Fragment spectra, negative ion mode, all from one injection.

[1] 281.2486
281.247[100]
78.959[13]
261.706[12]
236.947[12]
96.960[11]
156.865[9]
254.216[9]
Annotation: Ion formula probably C18H33O2-. Elutes at 567 s. Energy setting: 35.

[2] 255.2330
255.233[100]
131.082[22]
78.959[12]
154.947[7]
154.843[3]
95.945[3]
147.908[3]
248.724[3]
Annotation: Ion formula probably C16H31O2-. Elutes at 567 s. Energy setting: 35.

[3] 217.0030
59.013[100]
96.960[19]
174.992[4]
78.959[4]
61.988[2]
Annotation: Likely inorganic or metal-containing ion. This scan alone may not settle the call. Elutes at 567 s. Energy setting: 35.

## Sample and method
Organism: Homo sapiens
Instrument: Thermo Orbitrap Fusion Lumos Tribrid
Preparation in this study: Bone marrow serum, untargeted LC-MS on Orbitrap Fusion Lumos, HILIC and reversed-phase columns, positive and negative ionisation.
Run details: method: HILIC negative; treatment: CD19 CAR T cell therapy; material: bone marrow serum; time: day 28 after CAR T infusion; clinical group: leukemia, short-term responder to CD19 CAR T therapy
Data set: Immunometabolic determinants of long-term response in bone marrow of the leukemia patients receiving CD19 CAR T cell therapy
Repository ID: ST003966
